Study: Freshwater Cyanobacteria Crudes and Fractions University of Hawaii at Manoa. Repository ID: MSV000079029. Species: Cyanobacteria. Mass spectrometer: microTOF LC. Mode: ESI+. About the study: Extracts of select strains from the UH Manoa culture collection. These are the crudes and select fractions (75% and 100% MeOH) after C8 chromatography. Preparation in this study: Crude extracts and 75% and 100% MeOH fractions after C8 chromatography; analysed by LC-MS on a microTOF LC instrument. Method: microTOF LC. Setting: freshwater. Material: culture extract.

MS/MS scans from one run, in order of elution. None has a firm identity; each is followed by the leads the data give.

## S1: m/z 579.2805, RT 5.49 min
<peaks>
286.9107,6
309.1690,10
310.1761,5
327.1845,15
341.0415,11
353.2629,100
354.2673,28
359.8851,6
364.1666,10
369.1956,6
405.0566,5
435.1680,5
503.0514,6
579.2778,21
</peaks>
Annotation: Composition C25H48NaO11S+; not identified further. A better scan would help confirm this.

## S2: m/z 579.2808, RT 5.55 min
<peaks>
207.0598,10
245.1066,7
306.0444,7
347.8225,7
353.2653,100 = C19H38NaO4+
354.2716,15
359.2083,7
387.2035,7
395.2802,7 = C23H39O5+
472.7403,7
474.2106,7
560.7783,7
561.2802,8
579.2830,26 = C25H48NaO11S+ (precursor)
</peaks>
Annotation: Tentatively the lipid SQMG 16:0 (C25H48O11S, [M+Na]+). A better scan would help confirm this. Estimated probability 0.66.

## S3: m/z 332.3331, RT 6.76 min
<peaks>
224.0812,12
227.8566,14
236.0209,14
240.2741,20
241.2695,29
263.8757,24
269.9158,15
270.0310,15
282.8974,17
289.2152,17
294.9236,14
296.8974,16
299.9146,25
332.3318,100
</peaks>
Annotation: Best ion formula, uncertain: C23H42N+. A better scan would help confirm this. Some main peaks are unassigned, so the spectrum may be mixed.

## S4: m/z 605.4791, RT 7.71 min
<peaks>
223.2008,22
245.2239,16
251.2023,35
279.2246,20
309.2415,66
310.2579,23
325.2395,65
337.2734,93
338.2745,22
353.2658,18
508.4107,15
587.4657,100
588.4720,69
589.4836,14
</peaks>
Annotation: Best ion formula, uncertain: C37H65O6+. A better scan would help confirm this.

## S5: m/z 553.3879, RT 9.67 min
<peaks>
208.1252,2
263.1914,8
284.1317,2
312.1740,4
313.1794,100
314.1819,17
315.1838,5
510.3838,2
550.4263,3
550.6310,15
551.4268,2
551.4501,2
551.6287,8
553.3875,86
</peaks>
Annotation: Best ion formula, uncertain: C30H58NaO5S+.

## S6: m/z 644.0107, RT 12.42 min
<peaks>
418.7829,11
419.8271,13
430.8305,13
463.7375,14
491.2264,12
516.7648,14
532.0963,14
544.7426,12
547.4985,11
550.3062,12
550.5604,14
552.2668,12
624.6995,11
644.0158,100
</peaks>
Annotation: Likely inorganic or metal-containing ion. Estimated probability 0.65.

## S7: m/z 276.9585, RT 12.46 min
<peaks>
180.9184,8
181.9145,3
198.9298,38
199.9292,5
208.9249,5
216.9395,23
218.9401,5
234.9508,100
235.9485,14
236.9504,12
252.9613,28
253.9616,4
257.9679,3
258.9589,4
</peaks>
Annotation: Likely inorganic or metal-containing ion. Estimated probability 0.80.

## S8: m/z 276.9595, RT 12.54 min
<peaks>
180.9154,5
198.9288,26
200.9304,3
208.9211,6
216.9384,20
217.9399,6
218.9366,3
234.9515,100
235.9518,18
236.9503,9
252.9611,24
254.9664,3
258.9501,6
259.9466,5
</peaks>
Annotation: Likely inorganic or metal-containing ion. Estimated probability 0.80.

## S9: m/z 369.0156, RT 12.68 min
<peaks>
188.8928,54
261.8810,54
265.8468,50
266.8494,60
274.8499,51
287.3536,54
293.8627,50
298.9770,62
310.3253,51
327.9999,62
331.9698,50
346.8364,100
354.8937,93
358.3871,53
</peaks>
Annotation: Likely inorganic or metal-containing ion. Estimated probability 0.65.

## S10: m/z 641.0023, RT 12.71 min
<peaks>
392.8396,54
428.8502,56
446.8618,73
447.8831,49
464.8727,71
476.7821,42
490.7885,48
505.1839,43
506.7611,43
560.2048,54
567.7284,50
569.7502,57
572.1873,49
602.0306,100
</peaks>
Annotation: Likely inorganic or metal-containing ion. Estimated probability 0.65.

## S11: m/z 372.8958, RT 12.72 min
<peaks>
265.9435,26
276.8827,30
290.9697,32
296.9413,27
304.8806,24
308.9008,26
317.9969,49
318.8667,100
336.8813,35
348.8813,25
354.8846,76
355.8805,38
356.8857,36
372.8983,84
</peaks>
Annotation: Likely inorganic or metal-containing ion. Estimated probability 0.65.

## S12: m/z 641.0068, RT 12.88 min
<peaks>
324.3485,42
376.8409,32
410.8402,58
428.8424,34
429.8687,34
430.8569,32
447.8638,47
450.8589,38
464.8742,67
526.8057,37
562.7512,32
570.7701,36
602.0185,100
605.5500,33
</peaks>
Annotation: Likely inorganic or metal-containing ion. Estimated probability 0.65.

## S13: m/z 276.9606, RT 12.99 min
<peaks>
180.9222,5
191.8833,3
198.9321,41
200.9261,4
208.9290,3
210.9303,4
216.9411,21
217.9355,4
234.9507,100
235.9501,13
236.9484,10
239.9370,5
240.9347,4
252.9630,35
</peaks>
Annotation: Likely inorganic or metal-containing ion. Estimated probability 0.80.

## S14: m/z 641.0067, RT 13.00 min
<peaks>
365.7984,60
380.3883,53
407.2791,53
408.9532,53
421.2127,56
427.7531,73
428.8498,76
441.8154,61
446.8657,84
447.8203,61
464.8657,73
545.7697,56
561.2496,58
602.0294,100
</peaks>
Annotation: Likely inorganic or metal-containing ion. Estimated probability 0.65.

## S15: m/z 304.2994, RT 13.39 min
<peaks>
161.1116,9
177.1062,4
212.2373,34 = C14H30N+ (loss of C7H8)
212.9627,3
213.2512,7
223.0613,7
264.9018,5
304.2986,100 = C21H38N+ (precursor)
</peaks>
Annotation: Best ion formula, uncertain: C21H38N+. Likely class: Benzene and substituted derivatives. Estimated probability 0.88.
